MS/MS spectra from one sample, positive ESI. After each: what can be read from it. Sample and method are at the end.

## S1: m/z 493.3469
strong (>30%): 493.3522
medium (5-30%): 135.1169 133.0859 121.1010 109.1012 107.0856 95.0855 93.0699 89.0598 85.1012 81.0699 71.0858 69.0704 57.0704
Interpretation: Ion formula probably C27H50NaO6+. Observed at 292 s.
Fragment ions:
m/z 57.0704 C4H9+
m/z 69.0704 C5H9+
m/z 71.0858 C5H11+
m/z 81.0699 C6H9+
m/z 85.1012 C6H13+
m/z 93.0699 C7H9+
m/z 95.0855 C7H11+
m/z 107.0856 C8H11+
m/z 109.1012 C8H13+
m/z 135.1169 C10H15+
m/z 493.3522 C27H50NaO6+ precursor

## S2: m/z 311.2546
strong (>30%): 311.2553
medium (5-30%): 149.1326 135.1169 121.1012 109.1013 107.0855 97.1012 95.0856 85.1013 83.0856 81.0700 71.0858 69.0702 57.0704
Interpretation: C17H36NaO3+; most likely C17H36O3 as [M+Na]+. No structure assigned. Another ion of the same compound would help confirm this. Observed at 292 s.
Fragment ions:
m/z 57.0704 C4H9+
m/z 69.0702 C5H9+
m/z 71.0858 C5H11+
m/z 81.0700 C6H9+
m/z 83.0856 C6H11+
m/z 85.1013 C6H13+
m/z 95.0856 C7H11+
m/z 97.1012 C7H13+
m/z 107.0855 C8H11+
m/z 109.1013 C8H13+
m/z 135.1169 C10H15+
m/z 149.1326 C11H17+
m/z 311.2553 C17H36NaO3+ precursor

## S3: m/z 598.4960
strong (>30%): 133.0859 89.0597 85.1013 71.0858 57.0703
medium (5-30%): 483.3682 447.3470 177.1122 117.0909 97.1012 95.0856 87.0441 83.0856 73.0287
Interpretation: Small ions: 97.1012 C7H13+, 95.0856 C7H11+, 89.0597 C4H9O2+, 87.0441 C4H7O2+, 85.1013 C6H13+, 83.0856 C6H11+, 73.0287 C3H5O2+, 71.0858 C5H11+, 57.0703 C4H9+. No formula scored well. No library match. Observed at 292 s.

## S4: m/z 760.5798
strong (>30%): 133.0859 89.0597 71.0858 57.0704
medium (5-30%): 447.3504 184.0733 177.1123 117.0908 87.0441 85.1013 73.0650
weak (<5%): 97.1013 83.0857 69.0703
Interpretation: Tentatively CCCCCCCCCCCCCCOCCOCCOCCOCCOCCOCCOCCOCCOCCOCCOCCOCCO or a related isomer (C38H78O13, [M+NH4]+). Observed at 291 s.
Structure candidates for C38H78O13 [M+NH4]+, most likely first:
CCCCCCCCCCCCCCOCCOCCOCCOCCOCCOCCOCCOCCOCCOCCOCCOCCO, p=52%
none of these, p=48%
Fragment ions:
m/z 57.0704 C4H9+
m/z 69.0703 C5H9+
m/z 71.0858 C5H11+
m/z 73.0650 C4H9O+
m/z 83.0857 C6H11+
m/z 85.1013 C6H13+
m/z 87.0441 C4H7O2+
m/z 89.0597 C4H9O2+
m/z 117.0908 C6H13O2+
m/z 133.0859 C6H13O3+
m/z 177.1123 C8H17O4+
m/z 184.0733 C9H12O4+•

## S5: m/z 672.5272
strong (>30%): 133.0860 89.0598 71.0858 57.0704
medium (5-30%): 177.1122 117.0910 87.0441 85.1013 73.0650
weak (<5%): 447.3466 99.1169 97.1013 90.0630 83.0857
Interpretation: Tentatively CCCCCCCCCCCCCCOCCOCCOCCOCCOCCOCCOCCOCCOCCOCCO or a related isomer (C34H70O11, [M+NH4]+). Observed at 291 s.
Structure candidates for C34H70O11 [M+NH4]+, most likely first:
CCCCCCCCCCCCCCOCCOCCOCCOCCOCCOCCOCCOCCOCCOCCO, p=59%
none of these, p=41%
Fragment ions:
m/z 57.0704 C4H9+
m/z 71.0858 C5H11+
m/z 73.0650 C4H9O+
m/z 85.1013 C6H13+
m/z 87.0441 C4H7O2+
m/z 89.0598 C4H9O2+
m/z 117.0910 C6H13O2+
m/z 133.0860 C6H13O3+
m/z 177.1122 C8H17O4+

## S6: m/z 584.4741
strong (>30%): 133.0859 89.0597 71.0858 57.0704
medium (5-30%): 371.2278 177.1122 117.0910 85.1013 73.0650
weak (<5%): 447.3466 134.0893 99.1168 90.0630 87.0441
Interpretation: Tentatively CCCCCCCCCCCCCCOCCOCCOCCOCCOCCOCCOCCOCCO or a related isomer (C30H62O9, [M+NH4]+). Class: Organooxygen compounds. Observed at 293 s.
Structure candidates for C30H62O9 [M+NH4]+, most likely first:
CCCCCCCCCCCCCCOCCOCCOCCOCCOCCOCCOCCOCCO, p=51%
none of these, p=49%
Fragment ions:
m/z 57.0704 C4H9+
m/z 71.0858 C5H11+
m/z 73.0650 C4H9O+
m/z 85.1013 C6H13+
m/z 87.0441 C4H7O2+
m/z 89.0597 C4H9O2+
m/z 99.1168 C7H15+
m/z 117.0910 C6H13O2+
m/z 133.0859 C6H13O3+
m/z 177.1122 C8H17O4+
m/z 371.2278 C16H35O9+

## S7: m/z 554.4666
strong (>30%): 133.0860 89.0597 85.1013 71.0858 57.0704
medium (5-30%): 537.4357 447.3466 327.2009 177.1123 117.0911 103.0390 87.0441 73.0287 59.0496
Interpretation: Small ions: 133.0860 C6H13O3+, 117.0911 C6H13O2+, 103.0390 C4H7O3+, 89.0597 C4H9O2+, 87.0441 C4H7O2+, 85.1013 C6H13+, 73.0287 C3H5O2+, 71.0858 C5H11+, 59.0496 C3H7O+, 57.0704 C4H9+. No formula scored well. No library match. Observed at 294 s.

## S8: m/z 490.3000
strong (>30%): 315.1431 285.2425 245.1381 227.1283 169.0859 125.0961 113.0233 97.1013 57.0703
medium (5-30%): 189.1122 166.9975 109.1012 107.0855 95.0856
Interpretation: C24H44NO9+; most likely C24H40O9 as [M+NH4]+. No structure assigned. This scan alone may not settle the call. Observed at 294 s.
Fragment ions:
m/z 57.0703 C4H9+
m/z 95.0856 C7H11+
m/z 97.1013 C7H13+
m/z 107.0855 C8H11+
m/z 109.1012 C8H13+
m/z 113.0233 C5H5O3+
m/z 169.0859 C9H13O3+
m/z 189.1122 C9H17O4+
m/z 227.1283 C12H19O4+
m/z 245.1381 C12H21O5+
m/z 285.2425 C17H33O3+
m/z 315.1431 C15H23O7+

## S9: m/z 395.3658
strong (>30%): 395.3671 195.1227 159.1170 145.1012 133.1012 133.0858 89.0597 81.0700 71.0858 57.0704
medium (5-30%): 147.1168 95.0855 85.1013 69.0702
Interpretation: Ion formula probably C29H47+. This scan alone may not settle the call. Observed at 292 s.
Fragment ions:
m/z 57.0704 C4H9+
m/z 69.0702 C5H9+
m/z 71.0858 C5H11+
m/z 81.0700 C6H9+
m/z 85.1013 C6H13+
m/z 95.0855 C7H11+
m/z 133.1012 C10H13+
m/z 145.1012 C11H13+
m/z 147.1168 C11H15+
m/z 159.1170 C12H15+
m/z 395.3671 C29H47+ precursor

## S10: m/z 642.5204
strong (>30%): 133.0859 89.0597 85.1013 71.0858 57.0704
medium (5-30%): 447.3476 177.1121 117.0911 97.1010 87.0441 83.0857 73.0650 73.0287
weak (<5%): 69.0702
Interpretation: Small ions: 133.0859 C6H13O3+, 117.0911 C6H13O2+, 97.1010 C7H13+, 89.0597 C4H9O2+, 87.0441 C4H7O2+, 85.1013 C6H13+, 83.0857 C6H11+, 73.0650 C4H9O+, 73.0287 C3H5O2+, 71.0858 C5H11+, 57.0704 C4H9+. No formula scored well. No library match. Observed at 293 s.

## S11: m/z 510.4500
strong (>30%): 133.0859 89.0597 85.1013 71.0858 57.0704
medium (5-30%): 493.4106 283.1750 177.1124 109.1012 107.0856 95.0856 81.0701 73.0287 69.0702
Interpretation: Small ions: 133.0859 C6H13O3+, 109.1012 C8H13+, 107.0856 C8H11+, 95.0856 C7H11+, 89.0597 C4H9O2+, 85.1013 C6H13+, 81.0701 C6H9+, 73.0287 C3H5O2+, 71.0858 C5H11+, 69.0702 C5H9+, 57.0704 C4H9+. No formula scored well. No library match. Observed at 294 s.

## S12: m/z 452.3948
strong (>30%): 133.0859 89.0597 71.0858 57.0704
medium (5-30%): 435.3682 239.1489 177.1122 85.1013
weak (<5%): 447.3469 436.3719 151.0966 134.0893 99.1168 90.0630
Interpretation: Tentatively CCCCCCCCCCCCCCOCCOCCOCCOCCOCCO or a related isomer (C24H50O6, [M+NH4]+). Observed at 294 s.
Structure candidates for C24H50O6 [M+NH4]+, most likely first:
CCCCCCCCCCCCCCOCCOCCOCCOCCOCCO, p=55%
none of these, p=45%
Fragment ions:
m/z 57.0704 C4H9+
m/z 71.0858 C5H11+
m/z 85.1013 C6H13+
m/z 151.0966 C6H15O4+
m/z 239.1489 C10H23O6+
m/z 435.3682 C24H51O6+ (NH3 lost)

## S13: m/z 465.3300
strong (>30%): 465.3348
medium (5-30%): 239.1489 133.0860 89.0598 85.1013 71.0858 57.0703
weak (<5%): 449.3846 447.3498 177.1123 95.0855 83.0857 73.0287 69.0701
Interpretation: Small ions: 133.0860 C6H13O3+, 95.0855 C7H11+, 89.0598 C4H9O2+, 85.1013 C6H13+, 83.0857 C6H11+, 73.0287 C3H5O2+, 71.0858 C5H11+, 69.0701 C5H9+, 57.0703 C4H9+. No formula scored well. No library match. Observed at 294 s.

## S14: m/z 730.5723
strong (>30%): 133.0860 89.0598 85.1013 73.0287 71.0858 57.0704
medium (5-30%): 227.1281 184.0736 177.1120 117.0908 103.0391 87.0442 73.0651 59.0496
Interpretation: Tentatively CCCCCCCCCCCCCCCOCCOCCOCCOCCOCCOCCOCCOCCOCCOCCOCCO or a related isomer (C37H76O12, [M+NH4]+). Observed at 293 s.
Structure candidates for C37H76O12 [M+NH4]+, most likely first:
CCCCCCCCCCCCCCCOCCOCCOCCOCCOCCOCCOCCOCCOCCOCCOCCO, p=51%
none of these, p=49%
Fragment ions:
m/z 57.0704 C4H9+
m/z 59.0496 C3H7O+
m/z 71.0858 C5H11+
m/z 73.0287 C3H5O2+
m/z 73.0651 C4H9O+
m/z 85.1013 C6H13+
m/z 87.0442 C4H7O2+
m/z 89.0598 C4H9O2+
m/z 103.0391 C4H7O3+
m/z 117.0908 C6H13O2+
m/z 133.0860 C6H13O3+
m/z 177.1120 C8H17O4+
m/z 227.1281 C12H19O4+

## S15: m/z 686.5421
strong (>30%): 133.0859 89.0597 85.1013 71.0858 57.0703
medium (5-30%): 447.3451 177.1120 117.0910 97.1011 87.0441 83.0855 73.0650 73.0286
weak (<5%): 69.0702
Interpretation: Tentatively CCCCCCCCCCCCCCCOCCOCCOCCOCCOCCOCCOCCOCCOCCOCCO or a related isomer (C35H72O11, [M+NH4]+). Observed at 292 s.
Structure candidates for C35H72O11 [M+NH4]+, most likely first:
CCCCCCCCCCCCCCCOCCOCCOCCOCCOCCOCCOCCOCCOCCOCCO, p=40%
none of these, p=60%
Fragment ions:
m/z 57.0703 C4H9+
m/z 69.0702 C5H9+
m/z 71.0858 C5H11+
m/z 73.0286 C3H5O2+
m/z 73.0650 C4H9O+
m/z 83.0855 C6H11+
m/z 85.1013 C6H13+
m/z 87.0441 C4H7O2+
m/z 89.0597 C4H9O2+
m/z 97.1011 C7H13+
m/z 117.0910 C6H13O2+
m/z 133.0859 C6H13O3+
m/z 177.1120 C8H17O4+

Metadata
Organism: Homo sapiens
MS platform: Q Exactive
Method: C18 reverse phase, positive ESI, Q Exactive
Time: day 3
Extract: ethanol-water (9:1)
Material: oral cavity swab
